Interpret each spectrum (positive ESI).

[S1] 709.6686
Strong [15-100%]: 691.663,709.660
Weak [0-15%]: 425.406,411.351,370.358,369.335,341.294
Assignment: Tentative composition C45H89O5+. RT = 600 s.
Peak formulas, by exact mass: 691.663 C45H87O4+ (loss of H2O) | 411.351 C25H47O4+

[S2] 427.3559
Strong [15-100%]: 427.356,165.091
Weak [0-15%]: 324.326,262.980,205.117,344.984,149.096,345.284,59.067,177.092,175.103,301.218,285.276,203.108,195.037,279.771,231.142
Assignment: Tentative composition C29H47O2+. This spectrum alone may not be enough to confirm it. RT = 602 s

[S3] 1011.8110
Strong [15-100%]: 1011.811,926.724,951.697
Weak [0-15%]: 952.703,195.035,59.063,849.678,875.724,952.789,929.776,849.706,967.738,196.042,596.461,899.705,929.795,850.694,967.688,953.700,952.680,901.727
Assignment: Tentative composition C65H107N2O6+. Another ion of the same compound would help confirm this. Estimated probability 0.80. RT = 604 s.
Peak formulas, by exact mass: 1011.811 C65H107N2O6+ precursor | 926.724 C60H96NO6+ (loss of C5H11N)

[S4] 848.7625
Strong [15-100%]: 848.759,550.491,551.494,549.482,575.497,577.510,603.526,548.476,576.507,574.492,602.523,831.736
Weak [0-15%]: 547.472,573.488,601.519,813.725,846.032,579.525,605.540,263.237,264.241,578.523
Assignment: Composition C53H100NO6+; not identified further. What was isolated is the M+2 isotope of that ion. RT = 612 s

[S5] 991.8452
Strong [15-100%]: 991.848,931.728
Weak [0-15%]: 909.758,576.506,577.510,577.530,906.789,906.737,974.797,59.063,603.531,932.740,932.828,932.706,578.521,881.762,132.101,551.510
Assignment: Tentative composition C63H111N2O6+. Another ion of the same compound would help confirm this. RT = 637 s

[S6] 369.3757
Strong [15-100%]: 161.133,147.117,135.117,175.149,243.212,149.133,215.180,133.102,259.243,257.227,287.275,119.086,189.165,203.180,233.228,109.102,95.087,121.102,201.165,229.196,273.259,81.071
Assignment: Low-mass fragments fit 161.133 C12H17+, 149.133 C11H17+, 147.117 C11H15+, 135.117 C10H15+, 133.102 C10H13+, 121.102 C9H13+, 119.086 C9H11+, 109.102 C8H13+, 95.087 C7H11+, 81.071 C6H9+. Candidate ion formulas, none certain: C24H49O2+ 0.18. RT = 645 s

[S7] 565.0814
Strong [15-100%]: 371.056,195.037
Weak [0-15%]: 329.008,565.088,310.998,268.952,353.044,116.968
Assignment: Candidate ion formulas, none certain: C27H22N2O8PS+ 0.10. RT = 653 s

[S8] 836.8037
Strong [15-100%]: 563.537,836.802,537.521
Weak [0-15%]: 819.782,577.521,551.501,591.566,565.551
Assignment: Tentative composition C53H106NO5+. This scan alone may not settle the call. RT = 659 s

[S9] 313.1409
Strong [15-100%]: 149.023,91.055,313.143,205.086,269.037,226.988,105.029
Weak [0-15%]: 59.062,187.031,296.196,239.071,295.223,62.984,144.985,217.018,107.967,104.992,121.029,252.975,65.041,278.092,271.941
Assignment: Tentatively Benzyl butyl phthalate, CCCCOC(=O)c1ccccc1C(=O)OCc1ccccc1 or a related isomer (C19H20O4, [M+H]+). This spectrum alone may not be enough to confirm it. Estimated probability 0.53. RT = 783 s.
Chance of each structure for C19H20O4 [M+H]+: 0.53 Benzyl butyl phthalate, CCCCOC(=O)c1ccccc1C(=O)OCc1ccccc1 | 0.47 something else
Peak formulas, by exact mass: 313.143 C19H21O4+ precursor | 239.071 C15H11O3+ (loss of C4H10O) | 205.086 C12H13O3+ (loss of C7H8O) | 149.023 C8H5O3+ (loss of C11H16O) | 91.055 C7H7+

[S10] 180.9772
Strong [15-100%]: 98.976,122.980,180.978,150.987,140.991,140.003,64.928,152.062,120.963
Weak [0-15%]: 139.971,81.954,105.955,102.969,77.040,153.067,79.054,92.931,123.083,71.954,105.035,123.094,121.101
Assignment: Reads as inorganic or metal-containing ion. Estimated probability 0.80. RT = 790 s

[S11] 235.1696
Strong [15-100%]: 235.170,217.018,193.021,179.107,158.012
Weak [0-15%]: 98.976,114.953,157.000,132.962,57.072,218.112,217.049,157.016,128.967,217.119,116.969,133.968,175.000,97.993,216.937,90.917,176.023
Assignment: C15H23O2+; most likely C15H22O2 as [M+H]+. No structure assigned. RT = 1050 s

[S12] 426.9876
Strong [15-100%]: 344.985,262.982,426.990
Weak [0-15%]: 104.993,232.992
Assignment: Reads as inorganic or metal-containing ion. Estimated probability 0.80. RT = 1066 s

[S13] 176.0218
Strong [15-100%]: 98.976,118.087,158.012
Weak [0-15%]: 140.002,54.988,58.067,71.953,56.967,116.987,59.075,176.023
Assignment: Neutral losses: H2O to 158.012, 2 H2O to 140.002. RT = 1112 s

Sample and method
Sample origin: Homo sapiens
Material: fasted plasma
Clinical group: bipolar disorder
Method: positive mode QTOF
Dataset: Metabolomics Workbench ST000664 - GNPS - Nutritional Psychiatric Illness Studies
